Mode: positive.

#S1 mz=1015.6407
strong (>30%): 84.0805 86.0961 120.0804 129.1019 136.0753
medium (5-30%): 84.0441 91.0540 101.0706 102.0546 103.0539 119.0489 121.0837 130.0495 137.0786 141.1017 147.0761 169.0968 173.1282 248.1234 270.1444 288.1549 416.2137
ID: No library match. No confident formula. The spectrum may be mixed. Retention time: 8.2 min. CE 35.

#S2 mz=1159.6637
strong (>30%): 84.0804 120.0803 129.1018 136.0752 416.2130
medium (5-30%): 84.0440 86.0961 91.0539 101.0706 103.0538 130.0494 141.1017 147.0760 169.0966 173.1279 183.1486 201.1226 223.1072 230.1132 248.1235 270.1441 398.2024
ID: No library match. No confident formula. The spectrum may be mixed. Retention time: 8.2 min. CE 35.

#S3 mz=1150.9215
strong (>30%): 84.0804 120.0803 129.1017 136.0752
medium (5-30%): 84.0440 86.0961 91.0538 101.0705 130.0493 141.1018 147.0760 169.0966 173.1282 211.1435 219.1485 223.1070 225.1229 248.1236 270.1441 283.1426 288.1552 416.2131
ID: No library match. No confident formula. Retention time: 8.2 min. CE 35.

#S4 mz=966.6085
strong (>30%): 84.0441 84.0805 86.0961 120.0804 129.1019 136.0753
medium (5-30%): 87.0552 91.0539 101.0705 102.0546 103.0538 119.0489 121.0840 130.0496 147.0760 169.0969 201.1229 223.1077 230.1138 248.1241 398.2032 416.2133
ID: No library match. No confident formula. The spectrum may be mixed. Retention time: 8.1 min. CE 35.

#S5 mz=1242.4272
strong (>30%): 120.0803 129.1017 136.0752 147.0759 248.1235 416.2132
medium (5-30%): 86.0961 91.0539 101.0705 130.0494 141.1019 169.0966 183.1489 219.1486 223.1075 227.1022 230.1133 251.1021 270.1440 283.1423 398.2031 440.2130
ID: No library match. No confident formula. The spectrum may be mixed. Retention time: 8.2 min. CE 35.

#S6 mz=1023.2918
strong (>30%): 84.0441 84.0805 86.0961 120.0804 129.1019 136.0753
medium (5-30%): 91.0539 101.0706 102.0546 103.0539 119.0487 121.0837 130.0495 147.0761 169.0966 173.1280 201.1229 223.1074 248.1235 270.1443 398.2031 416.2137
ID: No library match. No confident formula. The spectrum may be mixed. Retention time: 8.2 min. CE 35.

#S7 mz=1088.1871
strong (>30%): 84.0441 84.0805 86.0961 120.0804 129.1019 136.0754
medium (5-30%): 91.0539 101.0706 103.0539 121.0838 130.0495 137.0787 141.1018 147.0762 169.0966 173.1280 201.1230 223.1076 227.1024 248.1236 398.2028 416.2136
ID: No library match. No confident formula. The spectrum may be mixed. Retention time: 8.1 min. CE 35.

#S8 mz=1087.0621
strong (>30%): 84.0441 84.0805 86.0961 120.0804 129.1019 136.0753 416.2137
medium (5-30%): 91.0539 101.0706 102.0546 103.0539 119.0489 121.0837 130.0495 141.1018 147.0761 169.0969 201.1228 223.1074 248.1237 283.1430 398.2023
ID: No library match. No confident formula. The spectrum may be mixed. Retention time: 8.2 min. CE 35.

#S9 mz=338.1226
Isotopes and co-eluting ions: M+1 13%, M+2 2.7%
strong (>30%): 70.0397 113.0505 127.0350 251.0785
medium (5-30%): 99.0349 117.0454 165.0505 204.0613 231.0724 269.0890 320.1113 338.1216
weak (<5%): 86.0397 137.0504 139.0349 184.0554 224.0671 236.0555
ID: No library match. No confident formula. Retention time: 8.2 min. CE 35.

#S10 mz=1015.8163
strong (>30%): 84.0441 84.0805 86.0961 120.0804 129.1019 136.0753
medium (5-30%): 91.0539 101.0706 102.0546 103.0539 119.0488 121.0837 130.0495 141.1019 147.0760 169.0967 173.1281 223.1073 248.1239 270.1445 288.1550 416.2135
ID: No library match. No confident formula. The spectrum may be mixed. Retention time: 8.1 min. CE 35.

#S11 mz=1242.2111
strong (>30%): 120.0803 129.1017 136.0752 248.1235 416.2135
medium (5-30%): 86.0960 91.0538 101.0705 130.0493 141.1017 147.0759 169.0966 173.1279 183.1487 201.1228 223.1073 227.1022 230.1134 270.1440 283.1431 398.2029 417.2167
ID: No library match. No confident formula. Retention time: 8.2 min. CE 35.

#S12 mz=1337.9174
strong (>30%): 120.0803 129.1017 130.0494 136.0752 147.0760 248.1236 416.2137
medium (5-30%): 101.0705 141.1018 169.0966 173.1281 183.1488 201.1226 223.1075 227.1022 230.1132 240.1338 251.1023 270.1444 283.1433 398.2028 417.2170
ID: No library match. No confident formula. The spectrum may be mixed. Retention time: 8.2 min. CE 35.

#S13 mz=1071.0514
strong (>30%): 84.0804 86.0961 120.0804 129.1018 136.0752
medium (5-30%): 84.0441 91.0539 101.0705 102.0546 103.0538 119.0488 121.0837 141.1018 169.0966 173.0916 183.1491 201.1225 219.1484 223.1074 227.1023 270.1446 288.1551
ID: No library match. No confident formula. The spectrum may be mixed. Retention time: 8.1 min. CE 35.

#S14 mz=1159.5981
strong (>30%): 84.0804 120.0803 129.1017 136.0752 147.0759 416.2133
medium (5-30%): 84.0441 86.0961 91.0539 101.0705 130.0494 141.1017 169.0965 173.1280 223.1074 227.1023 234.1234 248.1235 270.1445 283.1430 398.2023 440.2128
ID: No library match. No confident formula. The spectrum may be mixed. Retention time: 8.1 min. CE 35.

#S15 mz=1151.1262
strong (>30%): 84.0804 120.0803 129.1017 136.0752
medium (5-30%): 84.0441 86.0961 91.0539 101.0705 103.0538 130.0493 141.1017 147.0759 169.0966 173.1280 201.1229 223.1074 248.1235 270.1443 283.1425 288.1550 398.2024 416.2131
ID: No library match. No confident formula. The spectrum may be mixed. Retention time: 8.1 min. CE 35.

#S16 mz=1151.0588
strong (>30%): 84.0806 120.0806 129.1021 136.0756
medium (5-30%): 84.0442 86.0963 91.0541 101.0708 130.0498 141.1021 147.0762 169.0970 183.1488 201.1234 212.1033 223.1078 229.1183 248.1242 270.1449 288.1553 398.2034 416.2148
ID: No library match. No confident formula. The spectrum may be mixed. Retention time: 8.2 min. CE 35.

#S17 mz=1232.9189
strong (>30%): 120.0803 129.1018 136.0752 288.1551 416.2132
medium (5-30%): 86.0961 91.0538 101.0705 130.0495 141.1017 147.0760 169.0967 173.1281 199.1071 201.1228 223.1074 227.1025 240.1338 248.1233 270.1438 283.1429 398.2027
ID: Likely multiply charged ion. Another ion of the same compound would help confirm this. The spectrum may be mixed. Retention time: 8.1 min. CE 35.

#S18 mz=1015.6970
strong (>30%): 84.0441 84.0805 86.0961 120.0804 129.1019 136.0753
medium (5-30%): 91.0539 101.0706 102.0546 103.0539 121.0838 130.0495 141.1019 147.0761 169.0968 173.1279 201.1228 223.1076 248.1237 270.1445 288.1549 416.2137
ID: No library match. No confident formula. The spectrum may be mixed. Retention time: 8.2 min. CE 35.

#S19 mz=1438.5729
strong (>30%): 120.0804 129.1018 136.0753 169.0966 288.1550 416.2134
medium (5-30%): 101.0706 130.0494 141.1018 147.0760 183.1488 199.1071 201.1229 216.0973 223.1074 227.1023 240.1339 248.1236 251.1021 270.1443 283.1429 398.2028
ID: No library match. No confident formula. The spectrum may be mixed. Retention time: 8.1 min. CE 35.

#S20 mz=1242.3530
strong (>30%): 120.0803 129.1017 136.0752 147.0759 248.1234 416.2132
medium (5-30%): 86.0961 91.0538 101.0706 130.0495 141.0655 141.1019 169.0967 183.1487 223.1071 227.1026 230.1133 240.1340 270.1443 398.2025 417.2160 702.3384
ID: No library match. No confident formula. The spectrum may be mixed. Retention time: 8.1 min. CE 35.

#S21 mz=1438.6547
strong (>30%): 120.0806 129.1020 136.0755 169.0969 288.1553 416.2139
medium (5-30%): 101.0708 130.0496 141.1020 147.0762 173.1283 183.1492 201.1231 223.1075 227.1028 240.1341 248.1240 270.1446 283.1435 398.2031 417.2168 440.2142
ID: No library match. No confident formula. The spectrum may be mixed. Retention time: 8.2 min. CE 35.

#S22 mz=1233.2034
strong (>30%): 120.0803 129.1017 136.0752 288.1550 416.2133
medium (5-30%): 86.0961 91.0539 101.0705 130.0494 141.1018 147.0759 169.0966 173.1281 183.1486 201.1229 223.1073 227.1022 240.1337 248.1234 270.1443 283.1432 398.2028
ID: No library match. No confident formula. The spectrum may be mixed. Retention time: 8.1 min. CE 35.

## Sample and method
Organism or sample type: Homo sapiens
MS platform: Thermo Orbitrap Fusion Lumos Tribrid
Study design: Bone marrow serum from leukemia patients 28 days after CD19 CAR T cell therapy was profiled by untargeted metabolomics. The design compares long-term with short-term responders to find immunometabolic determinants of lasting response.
Sample: treatment: CD19 CAR T cell therapy; time: day 28 after CAR T infusion; material: bone marrow serum; method: reversed-phase positive; clinical group: leukemia, short-term responder to CD19 CAR T therapy
Data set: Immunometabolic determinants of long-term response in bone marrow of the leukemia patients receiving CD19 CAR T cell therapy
